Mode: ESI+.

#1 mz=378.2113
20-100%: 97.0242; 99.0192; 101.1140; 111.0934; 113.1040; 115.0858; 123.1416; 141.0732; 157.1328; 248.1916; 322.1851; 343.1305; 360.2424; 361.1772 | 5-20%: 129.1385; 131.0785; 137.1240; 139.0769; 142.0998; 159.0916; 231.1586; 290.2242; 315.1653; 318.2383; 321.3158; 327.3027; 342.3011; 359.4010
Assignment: Low-mass fragments fit 159.0916 C10H11N2+, 129.1385 C7H17N2+, 115.0858 C5H11N2O+, 99.0192 C3H3N2O2+. Formula: undetermined. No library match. tR 327 s.

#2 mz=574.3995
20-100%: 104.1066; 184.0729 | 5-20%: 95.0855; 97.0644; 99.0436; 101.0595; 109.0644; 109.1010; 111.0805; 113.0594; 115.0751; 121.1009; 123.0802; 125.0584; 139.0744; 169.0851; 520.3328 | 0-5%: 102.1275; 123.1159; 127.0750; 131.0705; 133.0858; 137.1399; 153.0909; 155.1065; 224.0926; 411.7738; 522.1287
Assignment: Low-mass fragments fit 123.0802 C8H11O+, 121.1009 C9H13+, 115.0751 C6H11O2+, 113.0594 C6H9O2+, 111.0805 C7H11O+, 109.1010 C8H13+, 109.0644 C7H9O+, 104.1066 C5H14NO+, 101.0595 C5H9O2+, 99.0436 C5H7O2+, 97.0644 C6H9O+, 95.0855 C7H11+. Often a marker: 104.1066 (choline); isomers are possible. Ranked ion formulas (unconfirmed): C34H57NO4P+ (score 0.26, explains 93%). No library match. tR 324 s.

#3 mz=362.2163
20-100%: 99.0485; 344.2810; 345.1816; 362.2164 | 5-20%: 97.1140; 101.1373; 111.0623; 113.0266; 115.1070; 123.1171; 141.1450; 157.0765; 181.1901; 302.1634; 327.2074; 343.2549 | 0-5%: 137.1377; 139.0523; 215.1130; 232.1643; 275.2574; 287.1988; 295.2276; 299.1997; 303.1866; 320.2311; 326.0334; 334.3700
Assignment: Ion formula C17H32NO7+; adduct and structure open. A better scan would help confirm this. tR 327 s.

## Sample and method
Organism: Homo sapiens
MS platform: LTQ Velos ETD
Material: blood plasma
Method: LC-MS/MS lipidomics positive mode
Clinical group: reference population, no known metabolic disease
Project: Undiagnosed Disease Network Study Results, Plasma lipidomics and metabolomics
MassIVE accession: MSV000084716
